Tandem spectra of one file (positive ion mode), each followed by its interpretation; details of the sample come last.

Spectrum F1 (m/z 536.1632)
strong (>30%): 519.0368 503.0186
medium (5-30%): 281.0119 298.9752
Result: Likely siloxane background ion. This scan alone may not settle the call. Eluted at 1105 s.

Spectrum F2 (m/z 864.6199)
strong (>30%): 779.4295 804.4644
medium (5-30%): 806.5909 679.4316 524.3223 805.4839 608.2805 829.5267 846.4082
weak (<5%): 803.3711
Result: Ion formula probably C46H90NO11S+. This scan alone may not settle the call. Some main peaks are unassigned, so the spectrum may be mixed. Eluted at 1045 s.

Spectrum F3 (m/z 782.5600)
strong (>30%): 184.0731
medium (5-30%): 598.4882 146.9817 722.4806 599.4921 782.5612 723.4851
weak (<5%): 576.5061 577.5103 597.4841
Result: Ion formula probably C42H82NNaO8P+. Class: Glycerophospholipids. Eluted at 1146 s.
Peak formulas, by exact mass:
782.5612 precursor
146.9817 C2H5NaO4P+

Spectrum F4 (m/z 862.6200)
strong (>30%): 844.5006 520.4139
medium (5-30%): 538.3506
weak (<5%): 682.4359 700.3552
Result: Ion formula probably C46H88NO13+. This scan alone may not settle the call. Some main peaks are unassigned, so the spectrum may be mixed. Eluted at 1097 s.

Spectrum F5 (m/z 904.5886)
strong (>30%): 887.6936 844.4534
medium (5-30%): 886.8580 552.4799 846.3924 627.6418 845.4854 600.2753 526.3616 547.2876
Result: Ion formula probably C47H87NO13P+. This scan alone may not settle the call. Some main peaks are unassigned, so the spectrum may be mixed. Eluted at 1018 s.

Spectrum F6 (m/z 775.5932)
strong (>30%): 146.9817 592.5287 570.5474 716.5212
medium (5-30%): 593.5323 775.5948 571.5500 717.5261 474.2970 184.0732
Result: Ion formula probably C42H84N2O8P+. This scan alone may not settle the call. Eluted at 1160 s.
Peak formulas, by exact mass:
775.5948 precursor
716.5212 C39H75NO8P+ loss of C3H9N
592.5287 C37H70NO4+ loss of C5H14NO4P
474.2970 C24H45NO6P+
184.0732 C5H15NO4P+

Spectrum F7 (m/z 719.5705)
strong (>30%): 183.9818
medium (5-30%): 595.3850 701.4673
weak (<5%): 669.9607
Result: Ion formula probably C39H80N2O7P+. This scan alone may not settle the call. Some main peaks are unassigned, so the spectrum may be mixed. Eluted at 1049 s.

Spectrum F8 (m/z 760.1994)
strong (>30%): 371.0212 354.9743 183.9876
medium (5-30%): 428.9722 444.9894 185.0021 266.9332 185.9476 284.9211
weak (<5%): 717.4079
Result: Likely siloxane background ion. This scan alone may not settle the call. Eluted at 1074 s.

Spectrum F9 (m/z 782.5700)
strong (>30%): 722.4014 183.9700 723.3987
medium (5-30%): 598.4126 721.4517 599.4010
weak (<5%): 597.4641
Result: Ion formula probably C44H81NO8P+. This scan alone may not settle the call. Some main peaks are unassigned, so the spectrum may be mixed. Eluted at 1155 s.

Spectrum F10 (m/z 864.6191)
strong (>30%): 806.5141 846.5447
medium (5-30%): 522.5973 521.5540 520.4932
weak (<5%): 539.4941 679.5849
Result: Ion formula probably C46H88NO13+. The selected precursor is its M+2 isotope peak. Eluted at 1096 s.

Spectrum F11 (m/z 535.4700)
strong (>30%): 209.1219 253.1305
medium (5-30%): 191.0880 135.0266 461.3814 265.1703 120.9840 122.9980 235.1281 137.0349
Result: Ion formula probably C34H63O4+. This scan alone may not settle the call. Some main peaks are unassigned, so the spectrum may be mixed. Eluted at 1077 s.

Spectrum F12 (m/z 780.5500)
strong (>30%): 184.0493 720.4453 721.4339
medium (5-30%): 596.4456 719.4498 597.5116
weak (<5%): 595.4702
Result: Ion formula probably C44H79NO8P+. Some main peaks are unassigned, so the spectrum may be mixed. Eluted at 1056 s.

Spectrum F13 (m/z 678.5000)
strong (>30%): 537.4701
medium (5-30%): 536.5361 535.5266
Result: Ion formula probably C44H69ClNO2+. This scan alone may not settle the call. Eluted at 1082 s.

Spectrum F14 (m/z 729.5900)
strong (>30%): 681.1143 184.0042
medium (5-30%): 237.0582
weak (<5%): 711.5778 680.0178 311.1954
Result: Ion formula probably C41H82N2O6P+. This scan alone may not settle the call. Some main peaks are unassigned, so the spectrum may be mixed. Eluted at 1113 s.

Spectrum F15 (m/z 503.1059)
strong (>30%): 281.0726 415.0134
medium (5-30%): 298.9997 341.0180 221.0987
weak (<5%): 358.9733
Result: Likely siloxane background ion. This scan alone may not settle the call. Eluted at 1111 s.

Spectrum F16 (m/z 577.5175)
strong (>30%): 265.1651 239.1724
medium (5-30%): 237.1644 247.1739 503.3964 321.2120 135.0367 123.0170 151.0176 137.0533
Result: Composition C37H69O4+; not identified further. This scan alone may not settle the call. Some main peaks are unassigned, so the spectrum may be mixed. Eluted at 1000 s.

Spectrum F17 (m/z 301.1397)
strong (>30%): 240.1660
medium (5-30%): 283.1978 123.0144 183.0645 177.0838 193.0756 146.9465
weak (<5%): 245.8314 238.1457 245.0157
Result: Ion formula probably C16H22NaO4+. This ion alone may not settle the call. Eluted at 1013 s.

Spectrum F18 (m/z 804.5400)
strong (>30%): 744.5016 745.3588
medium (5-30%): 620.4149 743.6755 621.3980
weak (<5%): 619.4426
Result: Composition C44H78NNaO8P+; not identified further. The selected precursor is its M+2 isotope peak. Eluted at 1044 s.

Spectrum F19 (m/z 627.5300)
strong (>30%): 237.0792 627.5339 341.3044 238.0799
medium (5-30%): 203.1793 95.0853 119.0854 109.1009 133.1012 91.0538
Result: Ion formula probably C41H71O4+. Eluted at 1034 s.

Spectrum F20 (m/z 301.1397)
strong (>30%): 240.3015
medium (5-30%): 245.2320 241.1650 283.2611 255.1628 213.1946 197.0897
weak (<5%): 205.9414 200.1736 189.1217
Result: Ion formula probably C16H22NaO4+. This scan alone may not settle the call. Eluted at 1078 s.

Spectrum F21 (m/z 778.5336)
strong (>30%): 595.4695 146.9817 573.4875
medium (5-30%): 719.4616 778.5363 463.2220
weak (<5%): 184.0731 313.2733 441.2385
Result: Ion formula probably C42H78NNaO8P+. Class: Glycerophospholipids. Eluted at 1071 s.
Peak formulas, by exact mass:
778.5363 precursor
719.4616 C39H69NaO8P+ loss of C3H9N
573.4875 C37H65O4+
463.2220 C23H37NaO6P+
146.9817 C2H5NaO4P+

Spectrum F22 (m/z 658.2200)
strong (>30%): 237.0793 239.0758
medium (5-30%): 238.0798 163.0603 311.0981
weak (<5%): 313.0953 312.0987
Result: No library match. Ranked ion formulas (unconfirmed): C24H41N3O16P+ (score 0.08, explains 97%). Eluted at 985 s.

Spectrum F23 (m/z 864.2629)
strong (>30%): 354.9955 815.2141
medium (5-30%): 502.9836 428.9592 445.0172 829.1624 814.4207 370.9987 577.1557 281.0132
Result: Likely siloxane background ion. This scan alone may not settle the call. Eluted at 1124 s.

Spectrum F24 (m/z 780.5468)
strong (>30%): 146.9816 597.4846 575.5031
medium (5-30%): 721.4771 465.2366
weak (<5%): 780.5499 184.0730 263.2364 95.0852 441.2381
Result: Ion C42H80NNaO8P+, likely [M+Na]+ of C42H80NO8P; structure open. Class: Glycerophospholipids. Eluted at 1144 s.
Peak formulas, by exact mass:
780.5499 precursor
721.4771 C39H71NaO8P+ loss of C3H9N
575.5031 C37H67O4+
465.2366 C23H39NaO6P+
146.9816 C2H5NaO4P+

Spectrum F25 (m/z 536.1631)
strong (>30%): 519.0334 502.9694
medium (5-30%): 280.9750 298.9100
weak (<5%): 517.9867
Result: Likely siloxane background ion. This scan alone may not settle the call. Eluted at 1125 s.

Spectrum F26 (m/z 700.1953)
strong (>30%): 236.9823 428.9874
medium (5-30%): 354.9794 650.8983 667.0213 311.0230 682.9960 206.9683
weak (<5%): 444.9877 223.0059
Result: Likely siloxane background ion. This scan alone may not settle the call. Eluted at 1163 s.

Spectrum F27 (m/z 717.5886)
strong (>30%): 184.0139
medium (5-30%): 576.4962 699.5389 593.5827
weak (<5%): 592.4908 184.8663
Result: Ion formula probably C40H82N2O6P+. This scan alone may not settle the call. Eluted at 1159 s.

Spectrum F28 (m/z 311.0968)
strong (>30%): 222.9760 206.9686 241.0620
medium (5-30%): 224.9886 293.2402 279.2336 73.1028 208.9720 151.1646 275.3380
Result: Likely siloxane background ion. This scan alone may not settle the call. Eluted at 990 s.

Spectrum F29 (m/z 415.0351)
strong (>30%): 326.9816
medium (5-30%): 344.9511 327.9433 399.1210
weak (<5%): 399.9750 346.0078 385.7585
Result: Likely inorganic or metal-containing ion. Eluted at 1107 s.

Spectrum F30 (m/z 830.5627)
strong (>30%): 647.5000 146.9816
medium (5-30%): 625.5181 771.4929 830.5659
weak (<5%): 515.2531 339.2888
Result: Ion C46H82NNaO8P+, likely [M+Na]+ of C46H82NO8P; structure open. Class: Glycerophospholipids. Eluted at 1130 s.
Peak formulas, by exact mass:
830.5659 precursor
771.4929 C43H73NaO8P+ loss of C3H9N
146.9816 C2H5NaO4P+

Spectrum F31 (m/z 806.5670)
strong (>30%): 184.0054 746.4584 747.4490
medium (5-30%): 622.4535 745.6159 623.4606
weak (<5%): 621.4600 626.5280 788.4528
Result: Ion formula probably C46H81NO8P+. Some main peaks are unassigned, so the spectrum may be mixed. Eluted at 1072 s.

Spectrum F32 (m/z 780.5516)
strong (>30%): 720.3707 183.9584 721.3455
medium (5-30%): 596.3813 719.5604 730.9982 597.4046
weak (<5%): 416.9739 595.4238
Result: Ion formula probably C44H79NO8P+. Some main peaks are unassigned, so the spectrum may be mixed. Eluted at 1027 s.

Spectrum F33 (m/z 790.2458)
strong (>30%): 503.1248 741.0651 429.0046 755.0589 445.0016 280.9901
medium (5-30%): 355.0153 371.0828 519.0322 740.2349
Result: Likely siloxane background ion. This scan alone may not settle the call. Eluted at 1029 s.

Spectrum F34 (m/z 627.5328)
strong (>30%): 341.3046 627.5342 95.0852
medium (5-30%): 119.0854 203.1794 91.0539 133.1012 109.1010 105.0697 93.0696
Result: Ion formula probably C41H71O4+. Eluted at 1014 s.
Peak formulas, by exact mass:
627.5342 precursor
341.3046 C21H41O3+
203.1794 C15H23+
133.1012 C10H13+
119.0854 C9H11+
109.1010 C8H13+
105.0697 C8H9+
95.0852 C7H11+
93.0696 C7H9+
91.0539 C7H7+

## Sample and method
Sample origin: Homo sapiens
Instrument: LTQ Velos ETD
Preparation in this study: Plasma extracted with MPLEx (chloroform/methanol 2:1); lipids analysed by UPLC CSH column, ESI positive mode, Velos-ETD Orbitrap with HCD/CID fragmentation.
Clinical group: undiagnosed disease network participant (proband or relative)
Method: LC-MS/MS lipidomics, positive mode
Material: blood plasma
Dataset: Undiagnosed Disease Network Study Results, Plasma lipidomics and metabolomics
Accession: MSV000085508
